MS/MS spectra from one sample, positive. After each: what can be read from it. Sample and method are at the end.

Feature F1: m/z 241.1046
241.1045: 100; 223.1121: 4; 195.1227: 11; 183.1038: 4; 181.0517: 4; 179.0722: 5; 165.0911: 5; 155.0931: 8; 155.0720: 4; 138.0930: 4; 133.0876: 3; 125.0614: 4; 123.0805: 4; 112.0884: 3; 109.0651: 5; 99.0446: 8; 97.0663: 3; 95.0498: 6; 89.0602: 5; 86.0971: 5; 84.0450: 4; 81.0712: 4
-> By mass alone: 155.0931 C6H11N4O+, 99.0446 C5H7O2+, 89.0602 C4H9O2+. tR 0.7 min.

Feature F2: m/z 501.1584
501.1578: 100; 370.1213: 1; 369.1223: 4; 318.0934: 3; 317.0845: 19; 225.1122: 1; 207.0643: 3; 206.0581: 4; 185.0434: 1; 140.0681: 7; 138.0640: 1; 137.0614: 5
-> Ion C20H30NaO13+, likely [M+Na]+ of C20H30O13; structure open. This scan alone may not settle the call. Estimated probability 0.90. tR 0.7 min.
Peaks: 206.0581 = C11H10O4+•; 225.1122 = C12H17O4+; 317.0845 = C11H18NaO9+; 501.1578 = C20H30NaO13+ precursor

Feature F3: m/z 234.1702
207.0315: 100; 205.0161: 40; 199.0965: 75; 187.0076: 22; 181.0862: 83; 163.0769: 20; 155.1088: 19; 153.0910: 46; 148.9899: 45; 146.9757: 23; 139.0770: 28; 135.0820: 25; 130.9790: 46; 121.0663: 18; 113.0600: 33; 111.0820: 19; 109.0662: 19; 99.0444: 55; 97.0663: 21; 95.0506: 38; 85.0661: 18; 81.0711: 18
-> Ion C11H24NO4+, likely [M+NH4]+ of C11H20O4; structure open. Some main peaks are unassigned, so the spectrum may be mixed. tR 0.7 min.

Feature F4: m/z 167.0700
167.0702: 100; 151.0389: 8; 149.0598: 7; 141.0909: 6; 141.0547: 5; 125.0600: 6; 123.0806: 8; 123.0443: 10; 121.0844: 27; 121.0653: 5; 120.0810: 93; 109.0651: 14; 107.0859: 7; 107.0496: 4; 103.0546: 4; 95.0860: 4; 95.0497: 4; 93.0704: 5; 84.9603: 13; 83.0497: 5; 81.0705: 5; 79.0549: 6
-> By mass alone: 141.0547 C7H9O3+, 125.0600 C7H9O2+, 123.0443 C7H7O2+, 121.0653 C8H9O+, 109.0651 C7H9O+, 107.0859 C8H11+, 93.0704 C7H9+, 83.0497 C5H7O+, 81.0705 C6H9+, 79.0549 C6H7+. tR 0.7 min.

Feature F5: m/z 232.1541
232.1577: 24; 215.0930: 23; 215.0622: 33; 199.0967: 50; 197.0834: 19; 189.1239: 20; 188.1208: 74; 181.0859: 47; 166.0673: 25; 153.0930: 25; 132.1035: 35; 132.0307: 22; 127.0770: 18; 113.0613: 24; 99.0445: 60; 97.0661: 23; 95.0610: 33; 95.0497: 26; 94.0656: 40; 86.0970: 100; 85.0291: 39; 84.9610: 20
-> Tentative composition C11H22NO4+. Some main peaks are unassigned, so the spectrum may be mixed. tR 0.7 min.

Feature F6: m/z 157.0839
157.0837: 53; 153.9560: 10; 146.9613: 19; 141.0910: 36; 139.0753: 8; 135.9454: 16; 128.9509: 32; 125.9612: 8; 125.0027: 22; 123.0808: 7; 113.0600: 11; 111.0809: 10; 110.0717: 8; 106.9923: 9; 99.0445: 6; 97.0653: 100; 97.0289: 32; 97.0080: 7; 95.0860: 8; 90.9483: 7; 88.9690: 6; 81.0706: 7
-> Tentative composition C6H14NaO3+. This spectrum alone may not be enough to confirm it. tR 0.7 min.

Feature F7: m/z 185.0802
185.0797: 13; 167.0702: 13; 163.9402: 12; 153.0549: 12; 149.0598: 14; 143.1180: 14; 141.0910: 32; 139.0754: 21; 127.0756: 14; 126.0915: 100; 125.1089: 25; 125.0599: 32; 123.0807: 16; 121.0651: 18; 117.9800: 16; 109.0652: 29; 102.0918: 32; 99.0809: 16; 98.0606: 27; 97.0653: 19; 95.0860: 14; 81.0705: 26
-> Ion C9H13O4+, likely [M+H]+ of C9H12O4; structure open. Estimated probability 0.78. tR 0.7 min.
Peaks: 81.0705 = C6H9+; 95.0860 = C7H11+; 97.0653 = C6H9O+; 99.0809 = C6H11O+; 109.0652 = C7H9O+; 121.0651 = C8H9O+; 125.0599 = C7H9O2+; 127.0756 = C7H11O2+; 139.0754 = C8H11O2+; 141.0910 = C8H13O2+; 149.0598 = C9H9O2+; 153.0549 = C8H9O3+; 167.0702 = C9H11O3+; 185.0797 = C9H13O4+ precursor
Structure candidates for C9H12O4 [M+H]+, most likely first: Vanylglycol, COc1cc(C(O)CO)ccc1O 15%; something else 85%

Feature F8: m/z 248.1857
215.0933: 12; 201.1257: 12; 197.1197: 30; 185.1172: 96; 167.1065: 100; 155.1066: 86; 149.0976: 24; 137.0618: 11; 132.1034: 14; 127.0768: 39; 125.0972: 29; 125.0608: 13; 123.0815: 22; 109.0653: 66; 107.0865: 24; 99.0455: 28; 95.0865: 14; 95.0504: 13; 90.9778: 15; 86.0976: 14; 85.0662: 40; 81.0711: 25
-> Ion C12H26NO4+, likely [M+NH4]+ of C12H22O4; structure open. Estimated probability 0.79. tR 0.8 min.
Peaks: 95.0865 = C7H11+; 107.0865 = C8H11+; 109.0653 = C7H9O+; 125.0608 = C7H9O2+; 155.1066 = C9H15O2+; 167.1065 = C10H15O2+; 185.1172 = C10H17O3+

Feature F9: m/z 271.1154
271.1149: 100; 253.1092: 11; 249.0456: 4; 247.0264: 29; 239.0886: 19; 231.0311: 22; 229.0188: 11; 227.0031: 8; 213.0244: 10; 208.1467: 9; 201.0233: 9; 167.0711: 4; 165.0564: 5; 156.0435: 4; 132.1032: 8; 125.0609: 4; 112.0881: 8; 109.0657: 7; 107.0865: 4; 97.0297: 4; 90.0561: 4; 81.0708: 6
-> Neutral losses: CH4O to 239.0886. tR 0.8 min.

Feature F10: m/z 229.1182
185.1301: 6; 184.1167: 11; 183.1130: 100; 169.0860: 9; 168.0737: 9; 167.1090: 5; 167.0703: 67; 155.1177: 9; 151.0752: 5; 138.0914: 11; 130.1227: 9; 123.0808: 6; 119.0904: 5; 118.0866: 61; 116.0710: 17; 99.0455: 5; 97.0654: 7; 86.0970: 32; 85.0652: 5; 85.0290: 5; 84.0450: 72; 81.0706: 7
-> Tentatively Pyroglutamylvaline, CC(C)C(NC(=O)C1CCC(=O)N1)C(=O)O or a related isomer (C10H16N2O4, [M+H]+). Likely class: Carboxylic acids and derivatives. Estimated probability 0.58. tR 0.8 min.
Peaks: 81.0706 = C6H9+; 84.0450 = C4H6NO+; 85.0290 = C4H5O2+; 85.0652 = C5H9O+; 86.0970 = C5H12N+; 97.0654 = C6H9O+; 116.0710 = C5H10NO2+; 118.0866 = C5H12NO2+; 130.1227 = C7H16NO+; 138.0914 = C8H12NO+; 151.0752 = C9H11O2+; 155.1177 = C8H15N2O+; 167.0703 = C9H11O3+; 169.0860 = C9H13O3+; 183.1130 = C9H15N2O2+
Structure candidates for C10H16N2O4 [M+H]+, most likely first: Pyroglutamylvaline, CC(C)C(NC(=O)C1CCC(=O)N1)C(=O)O 58%; 3-(3,6-dioxo-5-propan-2-ylpiperazin-2-yl)propanoic acid, CC(C)C1NC(=O)C(CCC(=O)O)NC1=O 4%; something else 38%

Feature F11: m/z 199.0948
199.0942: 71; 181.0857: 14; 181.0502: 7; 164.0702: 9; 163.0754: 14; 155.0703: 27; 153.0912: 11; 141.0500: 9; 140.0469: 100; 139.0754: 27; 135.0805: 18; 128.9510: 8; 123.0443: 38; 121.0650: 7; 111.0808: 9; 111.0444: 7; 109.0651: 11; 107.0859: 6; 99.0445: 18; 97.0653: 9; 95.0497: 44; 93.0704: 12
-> By mass alone: 155.0703 C8H11O3+, 135.0805 C9H11O+, 123.0443 C7H7O2+, 121.0650 C8H9O+. tR 0.8 min.

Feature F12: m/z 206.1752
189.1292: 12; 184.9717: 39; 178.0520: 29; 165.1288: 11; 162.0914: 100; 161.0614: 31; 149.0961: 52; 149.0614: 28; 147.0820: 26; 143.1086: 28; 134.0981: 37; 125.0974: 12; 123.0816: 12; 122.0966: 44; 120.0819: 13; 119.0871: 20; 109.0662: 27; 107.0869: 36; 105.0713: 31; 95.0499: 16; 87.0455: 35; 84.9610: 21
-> Tentative composition C10H24NO3+. Some main peaks are unassigned, so the spectrum may be mixed. tR 0.9 min.

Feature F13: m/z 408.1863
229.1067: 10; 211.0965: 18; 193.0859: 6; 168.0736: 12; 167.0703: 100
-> Tentatively COc1cc(CC(O)CO)cc(OC)c1OC1OC(CO)C(O)C(O)C1O or a related isomer (C17H26O10, [M+NH4]+). Estimated probability 0.53. tR 0.9 min.
Peaks: 167.0703 = C9H11O3+; 193.0859 = C11H13O3+; 211.0965 = C11H15O4+; 229.1067 = C11H17O5+
Structure candidates for C17H26O10 [M+NH4]+, most likely first: COc1cc(CC(O)CO)cc(OC)c1OC1OC(CO)C(O)C(O)C1O 53%; Todatriol glucoside, COc1cc(CC(O)COC2OC(CO)C(O)C(O)C2O)cc(O)c1OC 10%; COc1cc(CC(O)COC2OC(CO)C(O)C(O)C2O)cc(OC)c1O 6%; something else 31%

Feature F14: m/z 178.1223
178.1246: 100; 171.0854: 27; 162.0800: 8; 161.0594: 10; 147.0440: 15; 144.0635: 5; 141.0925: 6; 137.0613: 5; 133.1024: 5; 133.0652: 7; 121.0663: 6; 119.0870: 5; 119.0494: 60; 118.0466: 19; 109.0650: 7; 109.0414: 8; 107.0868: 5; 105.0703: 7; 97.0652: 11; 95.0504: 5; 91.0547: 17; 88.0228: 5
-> Neutral losses: C2H7N to 133.0652, C3H9N to 119.0494. By mass alone: 109.0650 C7H9O+, 105.0703 C8H9+, 97.0652 C6H9O+, 91.0547 C7H7+. tR 0.9 min.

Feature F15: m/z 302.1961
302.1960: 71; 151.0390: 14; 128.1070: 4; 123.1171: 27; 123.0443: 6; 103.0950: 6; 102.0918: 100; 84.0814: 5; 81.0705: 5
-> Likely CC1(C)CC(OC(=O)CCC(=O)O)CC(C)(C)N1CCO (C15H27NO5, [M+H]+). Estimated probability 0.71. tR 0.9 min.
Peaks: 81.0705 = C6H9+; 84.0814 = C5H10N+ tetrahydropyridinium (piperidine type); 102.0918 = C5H12NO+; 123.0443 = C7H7O2+; 123.1171 = C9H15+; 128.1070 = C7H14NO+; 151.0390 = C8H7O3+; 302.1960 = C15H28NO5+ precursor
Structure candidates for C15H27NO5 [M+H]+, most likely first: CC1(C)CC(OC(=O)CCC(=O)O)CC(C)(C)N1CCO 71%; something else 29%

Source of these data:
Species named by the depositors: Homo sapiens
Mass spectrometer: Q Exactive
Preparation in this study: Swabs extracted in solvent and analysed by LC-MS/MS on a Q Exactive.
Area: gas
Material: car surface swab
Title: MS Group 3 through 3
MassIVE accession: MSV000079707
